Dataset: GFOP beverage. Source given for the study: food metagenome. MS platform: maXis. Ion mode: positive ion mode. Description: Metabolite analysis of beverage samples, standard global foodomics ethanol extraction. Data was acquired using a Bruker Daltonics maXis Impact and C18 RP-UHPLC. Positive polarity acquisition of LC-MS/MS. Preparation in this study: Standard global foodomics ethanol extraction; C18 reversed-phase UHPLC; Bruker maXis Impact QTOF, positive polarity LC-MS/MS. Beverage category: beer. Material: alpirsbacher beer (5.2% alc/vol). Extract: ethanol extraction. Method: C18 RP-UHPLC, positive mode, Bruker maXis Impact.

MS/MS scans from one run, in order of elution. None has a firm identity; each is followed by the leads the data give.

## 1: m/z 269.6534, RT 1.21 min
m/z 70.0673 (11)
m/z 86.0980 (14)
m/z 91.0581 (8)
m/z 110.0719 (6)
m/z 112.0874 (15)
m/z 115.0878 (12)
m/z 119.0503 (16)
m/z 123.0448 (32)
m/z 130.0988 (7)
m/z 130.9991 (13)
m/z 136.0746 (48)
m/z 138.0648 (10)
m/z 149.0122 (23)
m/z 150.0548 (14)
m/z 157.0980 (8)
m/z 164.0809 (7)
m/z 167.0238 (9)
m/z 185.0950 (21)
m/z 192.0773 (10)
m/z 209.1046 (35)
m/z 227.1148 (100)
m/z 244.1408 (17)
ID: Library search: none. No formula scored well.

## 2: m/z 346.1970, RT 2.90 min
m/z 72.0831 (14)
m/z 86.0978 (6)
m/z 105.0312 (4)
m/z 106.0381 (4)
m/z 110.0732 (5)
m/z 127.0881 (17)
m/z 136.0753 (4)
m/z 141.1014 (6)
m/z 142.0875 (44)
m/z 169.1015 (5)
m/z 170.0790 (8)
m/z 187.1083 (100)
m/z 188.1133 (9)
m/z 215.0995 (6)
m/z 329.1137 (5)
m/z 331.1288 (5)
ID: Tentative composition C15H28N3O6+. This spectrum alone may not be enough to confirm it. (p = 0.54).
Peaks: 187.1083: C8H15N2O3+ | 169.1015: C13H13+ | 142.0875: C7H12NO2+ | 127.0881: C6H11N2O+ | 86.0978: C5H12N+

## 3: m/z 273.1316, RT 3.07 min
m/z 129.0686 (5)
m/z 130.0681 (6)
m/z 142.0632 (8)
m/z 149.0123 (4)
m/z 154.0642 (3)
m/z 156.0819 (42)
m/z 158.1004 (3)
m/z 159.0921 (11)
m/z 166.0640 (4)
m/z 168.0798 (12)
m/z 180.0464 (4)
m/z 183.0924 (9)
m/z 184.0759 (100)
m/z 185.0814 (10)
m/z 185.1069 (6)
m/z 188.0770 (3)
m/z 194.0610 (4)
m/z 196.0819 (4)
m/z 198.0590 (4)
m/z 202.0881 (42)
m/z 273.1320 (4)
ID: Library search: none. No formula scored well. By mass alone: 159.0921 C10H11N2+.

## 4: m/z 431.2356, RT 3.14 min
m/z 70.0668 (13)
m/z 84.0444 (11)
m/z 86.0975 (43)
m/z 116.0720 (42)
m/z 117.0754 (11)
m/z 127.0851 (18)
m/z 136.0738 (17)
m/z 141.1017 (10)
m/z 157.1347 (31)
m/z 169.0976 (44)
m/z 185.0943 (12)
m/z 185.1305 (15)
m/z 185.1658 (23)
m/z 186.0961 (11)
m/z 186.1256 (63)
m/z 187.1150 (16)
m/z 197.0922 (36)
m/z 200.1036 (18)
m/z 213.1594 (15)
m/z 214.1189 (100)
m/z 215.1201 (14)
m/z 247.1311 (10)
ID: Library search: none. No formula scored well. By mass alone: 157.1347 C8H17N2O+, 116.0720 C5H10NO2+, 86.0975 C5H12N+, 84.0444 C4H6NO+. Often a marker: 86.0975 (leucine or isoleucine immonium); isomers are possible.

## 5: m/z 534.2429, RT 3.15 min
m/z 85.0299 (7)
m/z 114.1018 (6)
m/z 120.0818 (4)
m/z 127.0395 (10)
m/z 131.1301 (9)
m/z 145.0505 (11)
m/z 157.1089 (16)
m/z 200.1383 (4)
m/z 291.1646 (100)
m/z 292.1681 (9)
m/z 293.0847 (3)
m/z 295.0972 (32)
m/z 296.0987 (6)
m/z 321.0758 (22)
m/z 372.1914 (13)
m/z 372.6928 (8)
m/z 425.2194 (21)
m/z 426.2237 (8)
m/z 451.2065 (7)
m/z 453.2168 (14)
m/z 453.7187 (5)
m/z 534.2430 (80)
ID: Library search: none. No formula scored well. Precursor loses C6H10O5 to 372.1914. By mass alone: 157.1089 C6H13N4O+, 131.1301 C5H15N4+.

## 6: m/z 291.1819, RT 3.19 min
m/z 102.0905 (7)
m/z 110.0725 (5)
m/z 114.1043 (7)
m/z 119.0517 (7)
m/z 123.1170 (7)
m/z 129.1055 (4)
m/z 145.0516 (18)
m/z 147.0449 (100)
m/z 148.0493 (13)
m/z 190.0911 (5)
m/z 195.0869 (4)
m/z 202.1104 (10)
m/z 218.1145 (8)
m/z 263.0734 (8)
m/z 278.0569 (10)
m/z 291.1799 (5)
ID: Likely formula C15H22N4O2 ([M+H]+, ion C15H23N4O2+). (p = 0.90).
Chance of each structure for C15H22N4O2 [M+H]+: N=C(N)NCCCCCNC(=O)C=Cc1ccc(O)cc1 (in silico), p=12% | CN=C(N)NCCCCNC(=O)C=Cc1ccc(O)cc1 (in silico), p=6% | other, p=82%
Peaks: 291.1799: precursor | 202.1104: C12H14N2O+• | 147.0449: C9H7O2+ | 145.0516: C7H5N4+ | 123.1170: C9H15+ | 110.0725: C5H8N3+

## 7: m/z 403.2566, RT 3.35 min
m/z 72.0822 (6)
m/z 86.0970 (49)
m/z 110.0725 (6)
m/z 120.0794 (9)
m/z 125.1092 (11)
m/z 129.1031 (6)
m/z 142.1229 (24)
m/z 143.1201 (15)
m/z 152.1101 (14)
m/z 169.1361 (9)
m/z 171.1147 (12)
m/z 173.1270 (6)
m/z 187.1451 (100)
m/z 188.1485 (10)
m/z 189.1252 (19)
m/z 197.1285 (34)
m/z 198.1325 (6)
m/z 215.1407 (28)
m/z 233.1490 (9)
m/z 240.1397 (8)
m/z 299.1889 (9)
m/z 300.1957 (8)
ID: Likely formula C18H34N4O6 ([M+H]+, ion C18H35N4O6+). Likely class: Polypeptides. (p = 0.79).
Peaks: 299.1889: C17H23N4O+ | 240.1397: C16H18NO+ | 215.1407: C10H19N2O3+ | 197.1285: C10H17N2O2+ | 189.1252: C8H17N2O3+ | 187.1451: C9H19N2O2+ | 171.1147: C8H15N2O2+ | 142.1229: C8H16NO+ | 129.1031: C6H13N2O+ | 110.0725: C5H8N3+ | 86.0970: C5H12N+

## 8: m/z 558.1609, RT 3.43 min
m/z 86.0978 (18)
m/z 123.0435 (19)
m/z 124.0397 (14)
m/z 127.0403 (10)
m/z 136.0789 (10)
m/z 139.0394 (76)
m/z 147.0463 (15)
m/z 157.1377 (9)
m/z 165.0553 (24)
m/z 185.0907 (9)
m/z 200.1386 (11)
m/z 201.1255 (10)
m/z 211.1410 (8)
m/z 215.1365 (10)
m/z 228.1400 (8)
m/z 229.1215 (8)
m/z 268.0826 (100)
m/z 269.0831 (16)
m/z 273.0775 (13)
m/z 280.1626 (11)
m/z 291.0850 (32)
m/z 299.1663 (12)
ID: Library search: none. No formula scored well. By mass alone: 127.0403 C6H7O3+.

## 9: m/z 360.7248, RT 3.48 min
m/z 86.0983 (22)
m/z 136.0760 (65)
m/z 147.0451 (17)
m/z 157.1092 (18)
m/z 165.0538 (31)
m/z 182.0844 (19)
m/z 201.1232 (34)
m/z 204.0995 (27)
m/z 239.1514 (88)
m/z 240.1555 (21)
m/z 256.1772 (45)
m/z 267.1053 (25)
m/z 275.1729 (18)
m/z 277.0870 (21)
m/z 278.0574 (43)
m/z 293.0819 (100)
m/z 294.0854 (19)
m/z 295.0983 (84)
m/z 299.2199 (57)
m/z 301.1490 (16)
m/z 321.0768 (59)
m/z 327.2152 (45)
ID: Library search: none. No formula scored well. By mass alone: 157.1092 C6H13N4O+.

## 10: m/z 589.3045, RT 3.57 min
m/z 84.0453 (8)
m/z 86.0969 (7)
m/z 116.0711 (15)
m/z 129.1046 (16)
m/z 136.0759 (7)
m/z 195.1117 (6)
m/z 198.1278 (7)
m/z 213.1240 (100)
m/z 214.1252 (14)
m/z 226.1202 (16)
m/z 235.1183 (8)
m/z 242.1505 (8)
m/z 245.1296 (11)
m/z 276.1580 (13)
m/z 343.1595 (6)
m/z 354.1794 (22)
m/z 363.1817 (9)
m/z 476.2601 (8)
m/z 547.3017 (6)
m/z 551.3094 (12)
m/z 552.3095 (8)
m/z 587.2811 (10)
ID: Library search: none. No formula scored well. By mass alone: 116.0711 C5H10NO2+, 86.0969 C5H12N+, 84.0453 C4H6NO+.

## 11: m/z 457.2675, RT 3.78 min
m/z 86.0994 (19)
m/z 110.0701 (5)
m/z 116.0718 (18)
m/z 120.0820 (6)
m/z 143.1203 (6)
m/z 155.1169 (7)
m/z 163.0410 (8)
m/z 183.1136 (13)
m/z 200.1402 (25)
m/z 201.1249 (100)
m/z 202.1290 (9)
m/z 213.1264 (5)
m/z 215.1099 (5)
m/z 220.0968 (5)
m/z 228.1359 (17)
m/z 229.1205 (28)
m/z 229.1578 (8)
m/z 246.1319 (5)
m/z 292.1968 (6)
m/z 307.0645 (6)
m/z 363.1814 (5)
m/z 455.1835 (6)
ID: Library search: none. No formula scored well. By mass alone: 120.0820 C8H10N+, 116.0718 C5H10NO2+.

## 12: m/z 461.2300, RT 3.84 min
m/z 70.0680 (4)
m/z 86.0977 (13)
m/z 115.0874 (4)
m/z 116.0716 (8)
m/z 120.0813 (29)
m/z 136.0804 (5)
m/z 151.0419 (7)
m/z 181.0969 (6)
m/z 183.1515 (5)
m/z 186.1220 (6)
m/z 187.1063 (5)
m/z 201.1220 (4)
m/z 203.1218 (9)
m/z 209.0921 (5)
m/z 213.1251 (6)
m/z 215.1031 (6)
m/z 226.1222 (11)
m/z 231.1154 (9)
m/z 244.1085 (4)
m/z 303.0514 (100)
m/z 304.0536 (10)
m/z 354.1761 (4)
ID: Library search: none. No formula scored well. By mass alone: 120.0813 C8H10N+, 116.0716 C5H10NO2+, 86.0977 C5H12N+. Often a marker: 120.0813 (phenylalanine immonium); isomers are possible.

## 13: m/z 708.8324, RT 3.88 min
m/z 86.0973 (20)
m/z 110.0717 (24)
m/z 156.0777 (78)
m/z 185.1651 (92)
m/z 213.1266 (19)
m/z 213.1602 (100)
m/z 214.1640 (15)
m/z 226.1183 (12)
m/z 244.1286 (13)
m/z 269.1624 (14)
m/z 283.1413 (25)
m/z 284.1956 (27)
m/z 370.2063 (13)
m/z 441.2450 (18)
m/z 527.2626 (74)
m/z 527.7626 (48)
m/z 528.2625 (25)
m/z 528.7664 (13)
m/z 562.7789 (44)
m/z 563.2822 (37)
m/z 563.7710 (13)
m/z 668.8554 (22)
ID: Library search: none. No formula scored well. By mass alone: 110.0717 C5H8N3+, 86.0973 C5H12N+. Often a marker: 110.0717 (histidine immonium), 86.0973 (leucine or isoleucine immonium); isomers are possible.

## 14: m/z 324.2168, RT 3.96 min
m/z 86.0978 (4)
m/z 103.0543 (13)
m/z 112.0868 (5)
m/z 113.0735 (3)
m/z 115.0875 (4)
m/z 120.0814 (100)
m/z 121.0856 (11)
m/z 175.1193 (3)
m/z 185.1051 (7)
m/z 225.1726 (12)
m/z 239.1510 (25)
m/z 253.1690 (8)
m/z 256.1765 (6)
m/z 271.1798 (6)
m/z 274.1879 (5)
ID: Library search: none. Formula candidates: C18H30NO4+ 0.14. By mass alone: 120.0814 C8H10N+, 112.0868 C5H10N3+, 103.0543 C8H7+. Often a marker: 120.0814 (phenylalanine immonium); isomers are possible.

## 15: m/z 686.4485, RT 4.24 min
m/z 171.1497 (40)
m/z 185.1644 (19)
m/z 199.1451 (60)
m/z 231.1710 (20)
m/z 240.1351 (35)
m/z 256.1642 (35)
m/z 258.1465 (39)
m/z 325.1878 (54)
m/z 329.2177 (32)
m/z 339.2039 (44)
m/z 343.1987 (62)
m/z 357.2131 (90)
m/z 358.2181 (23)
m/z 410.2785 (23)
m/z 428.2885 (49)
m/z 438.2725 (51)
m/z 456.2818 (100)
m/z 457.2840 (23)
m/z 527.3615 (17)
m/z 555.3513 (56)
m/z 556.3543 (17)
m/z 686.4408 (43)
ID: Tentative composition C32H60N7O9+. (p = 0.71).
Chance of each structure for C32H59N7O9 [M+H]+: CCC(C)C(N)C(=O)NC(C)(C)C(=O)NC(CC(C)C)C(=O)NC(CC(=O)O)C(=O)NC(CCCCN)C(=O)NC(C(=O)O)C(C)CC, p=11% | CCC(C)C(NC(=O)C(NC(=O)C(CC(C)C)NC(=O)C(CCCCN)NC(=O)C(N)CC(=O)O)C(C)C)C(=O)NC(C(=O)O)C(C)C (in silico), p=5% | CCC(C)C(N)C(=O)NC(C(=O)NC(CC(=O)O)C(=O)NC(CC(C)C)C(=O)NC(C(=O)NC(CCCCN)C(=O)O)C(C)C)C(C)C, p=4% | other, p=80%
Peaks: 686.4408: precursor | 555.3513: C26H47N6O7+ | 329.2177: C10H29N6O6+ | 256.1642: C7H22N5O5+ | 240.1351: C11H18N3O3+ | 231.1710: C11H23N2O3+ | 199.1451: C10H19N2O2+ | 171.1497: C9H19N2O+

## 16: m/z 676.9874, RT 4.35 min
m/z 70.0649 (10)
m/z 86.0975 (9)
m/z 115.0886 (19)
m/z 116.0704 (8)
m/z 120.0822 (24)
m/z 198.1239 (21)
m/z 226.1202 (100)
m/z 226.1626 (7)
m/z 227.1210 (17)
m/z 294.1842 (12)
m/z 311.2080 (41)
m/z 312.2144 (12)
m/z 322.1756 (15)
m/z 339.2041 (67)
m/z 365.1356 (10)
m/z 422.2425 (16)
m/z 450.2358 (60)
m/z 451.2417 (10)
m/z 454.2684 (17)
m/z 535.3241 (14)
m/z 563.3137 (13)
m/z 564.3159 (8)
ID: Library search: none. No formula scored well. By mass alone: 120.0822 C8H10N+, 116.0704 C5H10NO2+, 86.0975 C5H12N+, 70.0649 C4H8N+. Often a marker: 120.0822 (phenylalanine immonium); isomers are possible.

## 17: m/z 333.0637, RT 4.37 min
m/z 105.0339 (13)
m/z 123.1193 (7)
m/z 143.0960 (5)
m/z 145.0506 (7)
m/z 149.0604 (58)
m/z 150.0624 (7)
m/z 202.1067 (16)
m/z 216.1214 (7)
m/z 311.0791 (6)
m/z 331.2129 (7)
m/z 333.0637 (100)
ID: Likely Sulfadimethoxine, COc1cc(NS(=O)(=O)c2ccc(N)cc2)nc(OC)n1 (C12H14N4O4S, [M+Na]+). Another ion of the same compound would help confirm this. (p = 0.74).
Peaks: 333.0637: precursor | 149.0604: C9H9O2+ | 105.0339: C7H5O+

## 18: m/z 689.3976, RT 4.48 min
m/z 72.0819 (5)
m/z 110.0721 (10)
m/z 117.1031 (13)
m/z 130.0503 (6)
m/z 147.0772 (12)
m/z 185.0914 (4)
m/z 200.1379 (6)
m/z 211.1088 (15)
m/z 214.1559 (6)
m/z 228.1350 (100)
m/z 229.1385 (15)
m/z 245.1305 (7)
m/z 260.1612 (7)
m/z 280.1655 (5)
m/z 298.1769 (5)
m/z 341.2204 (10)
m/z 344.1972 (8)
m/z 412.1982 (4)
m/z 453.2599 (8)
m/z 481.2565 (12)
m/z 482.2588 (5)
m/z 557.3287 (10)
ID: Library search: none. No formula scored well. By mass alone: 147.0772 C5H11N2O3+, 130.0503 C5H8NO3+, 117.1031 C5H13N2O+.

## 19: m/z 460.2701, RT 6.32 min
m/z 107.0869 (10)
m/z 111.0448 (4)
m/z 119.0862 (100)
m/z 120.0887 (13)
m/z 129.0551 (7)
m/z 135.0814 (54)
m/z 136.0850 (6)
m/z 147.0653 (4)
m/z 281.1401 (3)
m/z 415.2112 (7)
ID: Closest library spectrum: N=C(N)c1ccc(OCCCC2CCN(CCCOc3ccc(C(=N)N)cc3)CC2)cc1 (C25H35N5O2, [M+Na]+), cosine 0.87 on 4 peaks; too weak to name it. No formula scored well. By mass alone: 135.0814 C9H11O+, 119.0862 C9H11+, 107.0869 C8H11+.

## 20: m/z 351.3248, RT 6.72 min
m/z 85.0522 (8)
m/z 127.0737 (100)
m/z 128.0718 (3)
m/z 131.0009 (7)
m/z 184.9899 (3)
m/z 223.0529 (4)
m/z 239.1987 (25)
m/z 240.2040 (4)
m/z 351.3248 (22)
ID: Likely formula C19H38N6 ([M+H]+, ion C19H39N6+). (p = 0.83).
Chance of each structure for C19H38N6 [M+H]+: CC(C)(C)CC(C)(C)Nc1nc(N)nc(NC(C)(C)CC(C)(C)C)n1 (in silico), p=15% | CCC(C)(C)C(C)(C)N(c1nc(N)nc(N)n1)C(C)(C)C(C)(C)CC, p=6% | other, p=79%
Peaks: 351.3248: precursor | 239.1987: C11H23N6+

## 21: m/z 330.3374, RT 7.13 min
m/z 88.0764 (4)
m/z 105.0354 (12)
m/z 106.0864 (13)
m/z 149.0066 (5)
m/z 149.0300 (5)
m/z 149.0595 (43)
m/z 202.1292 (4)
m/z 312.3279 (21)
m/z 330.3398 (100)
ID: Ion formula C20H44NO2+; adduct and structure open. This scan alone may not settle the call.

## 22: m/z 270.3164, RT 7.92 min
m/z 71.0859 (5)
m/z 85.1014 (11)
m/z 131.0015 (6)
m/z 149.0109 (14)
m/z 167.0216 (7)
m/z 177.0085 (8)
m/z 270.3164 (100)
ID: Ion formula C18H40N+; adduct and structure open.
